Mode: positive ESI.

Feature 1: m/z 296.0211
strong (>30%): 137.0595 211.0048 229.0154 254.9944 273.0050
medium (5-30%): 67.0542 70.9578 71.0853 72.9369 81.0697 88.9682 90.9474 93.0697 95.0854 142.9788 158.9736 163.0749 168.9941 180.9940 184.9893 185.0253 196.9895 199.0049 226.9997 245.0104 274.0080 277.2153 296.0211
Likely iron adduct ion: FeC11H14NO5+. Elutes at 52 s.

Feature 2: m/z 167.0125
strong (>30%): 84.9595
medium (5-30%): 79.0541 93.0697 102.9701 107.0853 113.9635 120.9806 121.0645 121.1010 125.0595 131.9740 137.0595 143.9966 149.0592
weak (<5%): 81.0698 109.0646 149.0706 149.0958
Likely calcium adduct ion: CaC5H7N2O2+. This scan alone may not settle the call. Elutes at 61 s.

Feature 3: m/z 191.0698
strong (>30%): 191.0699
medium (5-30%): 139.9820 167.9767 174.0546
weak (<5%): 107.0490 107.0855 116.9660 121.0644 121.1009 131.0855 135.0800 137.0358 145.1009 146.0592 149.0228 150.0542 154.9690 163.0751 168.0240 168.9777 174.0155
Tentative composition C11H11O3+. This scan alone may not settle the call. Elutes at 50 s.

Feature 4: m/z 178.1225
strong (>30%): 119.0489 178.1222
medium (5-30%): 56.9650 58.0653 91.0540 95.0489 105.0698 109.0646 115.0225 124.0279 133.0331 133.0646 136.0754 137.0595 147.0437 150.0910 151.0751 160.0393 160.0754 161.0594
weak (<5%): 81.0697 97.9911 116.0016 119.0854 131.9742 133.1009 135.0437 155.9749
The ion is C11H16NO+. Elutes at 58 s.

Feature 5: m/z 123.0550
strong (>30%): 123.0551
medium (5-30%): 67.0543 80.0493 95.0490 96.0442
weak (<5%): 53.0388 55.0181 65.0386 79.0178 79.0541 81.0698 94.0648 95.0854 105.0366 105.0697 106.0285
The ion is C6H7N2O+. Elutes at 50 s.

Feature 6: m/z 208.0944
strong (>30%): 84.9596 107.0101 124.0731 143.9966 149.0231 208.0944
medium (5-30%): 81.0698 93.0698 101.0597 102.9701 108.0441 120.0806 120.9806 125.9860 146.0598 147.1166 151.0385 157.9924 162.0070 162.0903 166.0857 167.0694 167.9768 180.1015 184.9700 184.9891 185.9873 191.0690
Tentative composition C9H15NNaO3+. Another ion of the same compound would help confirm this. Some main peaks are unassigned, so the spectrum may be mixed. Elutes at 41 s.

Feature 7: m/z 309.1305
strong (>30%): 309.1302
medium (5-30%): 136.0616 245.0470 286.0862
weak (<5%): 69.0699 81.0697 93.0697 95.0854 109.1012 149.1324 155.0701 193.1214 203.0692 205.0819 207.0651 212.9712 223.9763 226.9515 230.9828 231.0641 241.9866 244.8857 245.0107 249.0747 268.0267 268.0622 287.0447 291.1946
Tentative composition C14H22NaO6+. Another ion of the same compound would help confirm this. Elutes at 61 s.

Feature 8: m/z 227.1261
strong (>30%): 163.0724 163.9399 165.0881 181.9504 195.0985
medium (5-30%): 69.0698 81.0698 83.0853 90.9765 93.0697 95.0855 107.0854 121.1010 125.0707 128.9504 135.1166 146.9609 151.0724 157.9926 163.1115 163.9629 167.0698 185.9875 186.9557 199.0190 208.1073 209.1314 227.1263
By mass alone: 163.1115 C11H15O+, 135.1166 C10H15+, 107.0854 C8H11+, 95.0855 C7H11+, 93.0697 C7H9+, 83.0853 C6H11+, 81.0698 C6H9+, 69.0698 C5H9+. Elutes at 58 s.

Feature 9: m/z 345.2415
strong (>30%): 95.0490 [C6H7O+] 102.0912 109.1010 [C8H13+] 123.0438 [C7H7O2+] 155.0700 [C8H11O3+] 189.1635 [C14H21+] 246.1330 345.2413 [C22H33O3+ precursor]
medium (5-30%): 67.0541 [C5H7+] 81.0698 [C6H9+] 93.0696 [C7H9+] 95.0854 [C7H11+] 107.0854 [C8H11+] 121.1008 123.1165 [C9H15+] 125.0595 [C7H9O2+] 135.1166 [C10H15+] 141.0541 [C7H9O3+] 145.0489 145.1007 [C11H13+] 147.1162 [C11H15+] 185.1316 [C14H17+] 187.1477 [C14H19+] 191.1794 [C14H23+] 206.1021 295.2045 [C21H27O+ (loss of CH6O2)] 313.2145 [C21H29O2+ (loss of CH4O)] 327.2313 [C22H31O2+ (loss of H2O)]
The ion is C22H33O3+. Likely class: Prenol lipids. Elutes at 43 s.

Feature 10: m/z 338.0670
strong (>30%): 273.0189 [C11H11Cl2N2O2+ (loss of CH7NO2)] 285.0186 [C12H11Cl2N2O2+ (loss of 2 H2O + NH3)]
medium (5-30%): 146.0599 [C9H8NO+] 158.0597 [C10H8NO+] 163.0867 [C9H11N2O+] 175.0862 [C10H11N2O+] 176.0703 [C10H10NO2+] 184.1693 206.0365 [C11H9ClNO+] 219.0312 [C11H8ClN2O+] 226.9510 240.9666 255.0095 274.0238 286.0224 303.0291 [C12H13Cl2N2O3+ (loss of H2O + NH3)]
weak (<5%): 130.0649 [C9H8N+]
Ion C12H18Cl2N3O4+, likely [M+NH4]+ of C12H14Cl2N2O4; structure open. Elutes at 57 s.
Candidates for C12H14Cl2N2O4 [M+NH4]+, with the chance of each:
0.18 NC(=O)c1ccc(C(O)C(CO)NC(=O)C(Cl)Cl)cc1
0.12 O=CNc1ccc(C(O)C(CO)NC(=O)C(Cl)Cl)cc1 (in silico)
0.70 none of these

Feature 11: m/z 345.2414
strong (>30%): 95.0490 [C6H7O+] 102.0912 109.1012 [C8H13+] 123.0438 [C7H7O2+]
medium (5-30%): 67.0543 [C5H7+] 69.0698 [C5H9+] 81.0698 [C6H9+] 93.0696 [C7H9+] 95.0855 [C7H11+] 107.0854 [C8H11+] 121.1010 123.1166 [C9H15+] 125.0595 [C7H9O2+] 135.1165 [C10H15+] 137.0592 [C8H9O2+] 139.0750 [C8H11O2+] 145.0488 147.1164 [C11H15+] 155.0700 [C8H11O3+] 185.1323 [C14H17+] 189.1632 [C14H21+] 191.1790 [C14H23+] 295.2048 [C21H27O+ (loss of CH6O2)] 313.2151 [C21H29O2+ (loss of CH4O)] 327.2318 [C22H31O2+ (loss of H2O)] 345.2409 [C22H33O3+ precursor]
weak (<5%): 187.1485 [C14H19+] 231.1379 [C15H19O2+]
The ion is C22H33O3+. Likely class: Prenol lipids. Elutes at 54 s.

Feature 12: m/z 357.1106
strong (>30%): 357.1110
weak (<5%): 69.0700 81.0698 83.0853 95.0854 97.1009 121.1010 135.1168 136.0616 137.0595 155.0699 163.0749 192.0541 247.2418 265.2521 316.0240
By mass alone: 155.0699 C8H11O3+, 137.0595 C8H9O2+, 136.0616 C5H6N5+, 135.1168 C10H15+, 97.1009 C7H13+, 95.0854 C7H11+, 83.0853 C6H11+, 81.0698 C6H9+, 69.0700 C5H9+. Tentative formulas, best first: C23H17O4+ 0.27. Elutes at 42 s.

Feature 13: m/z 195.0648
strong (>30%): 125.0230 [C6H5O3+ (loss of C4H6O)] 125.0594 [C7H9O2+ (loss of C3H2O2)] 139.0387 [C7H7O3+ (loss of C3H4O)] 142.0495 153.0906 155.0698 180.1015 181.0855
medium (5-30%): 57.0700 81.0697 [C6H9+] 83.0125 [C4H3O2+] 93.0697 [C7H9+] 97.0282 [C5H5O2+ (loss of C5H6O2)] 100.0391 109.0645 [C7H9O+ (loss of C3H2O3)] 111.0802 [C7H11O+ (loss of C3O3)] 115.0387 [C5H7O3+ (loss of C5H4O)] 124.0391 127.0387 [C6H7O3+ (loss of C4H4O)] 135.0801 137.0595 [C8H9O2+ (loss of C2H2O2)] 138.0910 139.0750 [C8H11O2+ (loss of C2O2)] 143.0336 [C6H7O4+ (loss of C4H4)] 156.0734 156.1015 171.1011 178.0858
Ion C10H11O4+, likely [M+H]+ of C10H10O4; structure open. Elutes at 51 s.

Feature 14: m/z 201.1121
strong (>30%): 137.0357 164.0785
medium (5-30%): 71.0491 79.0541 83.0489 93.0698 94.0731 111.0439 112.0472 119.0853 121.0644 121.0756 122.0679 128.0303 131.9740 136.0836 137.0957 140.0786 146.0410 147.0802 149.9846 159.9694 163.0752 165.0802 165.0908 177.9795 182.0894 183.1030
Tentative composition C10H17O4+. Elutes at 51 s.

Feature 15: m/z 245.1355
strong (>30%): 165.0880 [C6H9N6+ (loss of C2H8O3)] 195.0986 [C7H11N6O+ (loss of CH6O2)]
medium (5-30%): 151.0724 227.1248 [C8H15N6O2+ (loss of H2O)]
weak (<5%): 176.9718
Tentative composition C8H17N6O3+. Elutes at 59 s.
Candidates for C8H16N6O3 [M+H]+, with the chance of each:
0.30 COCNc1nc(NCO)nc(NCOC)n1
0.18 COCN(COC)c1nc(N)nc(NCO)n1
0.52 none of these

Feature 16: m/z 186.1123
strong (>30%): 57.0701 [C4H9+] 85.0283 [C4H5O2+] 102.0548 [C4H8NO2+ (loss of C5H8O)] 102.0912 [C5H12NO+ (loss of C4H4O2)]
medium (5-30%): 67.0542 [C5H7+] 70.0651 [C4H8N+] 81.0698 [C6H9+] 85.0647 [C5H9O+] 93.0698 [C7H9+ (loss of C2H7NO3)] 121.1010 123.1165 151.0386 167.1063 167.9975
weak (<5%): 58.0653 [C3H8N+] 79.0541 [C6H7+] 140.0702 [C7H10NO2+ (loss of C2H6O)] 149.0958
Ion C9H16NO3+, likely [M+H]+ of C9H15NO3; structure open. Elutes at 58 s.
Candidates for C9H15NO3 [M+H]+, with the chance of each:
0.07 CC(=O)CC(=O)NC(=O)CC(C)C (in silico)
0.06 2-methyl-N-(3-oxobutanoyl)butanamide, CCC(C)C(=O)NC(=O)CC(C)=O
0.04 N-(3-oxobutanoyl)pentanamide, CCCCC(=O)NC(=O)CC(C)=O
0.83 none of these

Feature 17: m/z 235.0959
strong (>30%): 175.0748 [C11H11O2+ (loss of C2H4O2)] 189.0904 [C12H13O2+ (loss of CH2O2)] 217.0838 235.0959 [C13H15O4+ precursor]
medium (5-30%): 57.0701 [C4H9+] 81.0698 [C6H9+] 95.0852 [C7H11+] 107.0851 [C8H11+] 109.1010 137.0593 [C8H9O2+ (loss of C5H6O2)] 161.0589 [C10H9O2+ (loss of C3H6O2)] 161.0958 [C11H13O+ (loss of C2H2O3)] 174.0668 179.1060 [C11H15O2+ (loss of C2O2)] 183.0484 185.0593 [C12H9O2+ (loss of CH6O2)] 191.0696 [C11H11O3+ (loss of C2H4O)] 191.1060 [C12H15O2+ (loss of CO2)] 192.0540 193.0490 [C10H9O4+ (loss of C3H6)] 193.0849 [C11H13O3+ (loss of C2H2O)] 193.9293 207.0647 [C11H11O4+ (loss of C2H4)] 208.0128 211.9411 217.0489 217.1944 218.0886
Ion C13H15O4+, likely [M+H]+ of C13H14O4; structure open. Elutes at 58 s.

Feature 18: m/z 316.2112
strong (>30%): 216.1227 [C10H18NO4+] 316.2110 [C16H30NO5+ precursor]
medium (5-30%): 85.0646 [C5H9O+] 102.0912 [C5H12NO+] 159.0649 [C7H11O4+] 176.0914 [C7H14NO4+] 217.1262
weak (<5%): 115.0388 [C5H7O3+] 123.1166 [C9H15+]
[M+H]+ of C16H29NO5; best candidate, uncertain: COC(=O)CCC(=O)OCCN1C(C)(C)CC(O)CC1(C)C. Elutes at 52 s.
Candidates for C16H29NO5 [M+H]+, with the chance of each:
0.66 COC(=O)CCC(=O)OCCN1C(C)(C)CC(O)CC1(C)C
0.06 C=C(CC(=O)OC)OOCCN1C(C)(C)CC(O)CC1(C)C
0.03 COC(=O)CCC(=O)OCCN1C(C)(C)CCC(O)C1(C)C
0.25 none of these

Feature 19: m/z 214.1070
strong (>30%): 172.0965 [C8H14NO3+ (loss of C2H2O)]
medium (5-30%): 57.0701 [C4H9+] 85.0647 [C5H9O+] 86.0963 [C5H12N+] 149.0595 [C9H9O2+ (loss of CH7NO2)] 151.0727 172.0425 195.0650 214.1070 [C10H16NO4+ precursor]
weak (<5%): 107.0490 [C7H7O+] 131.0490 [C9H7O+ (loss of CH9NO3)] 173.1001
Ion C10H16NO4+, likely [M+H]+ of C10H15NO4; structure open. Elutes at 61 s.

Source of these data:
Sample origin: Alternaria
Acquired on: Q Exactive
This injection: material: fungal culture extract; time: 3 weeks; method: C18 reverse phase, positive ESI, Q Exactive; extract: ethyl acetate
Data set: Chemical and Genetic Fungal Diversity
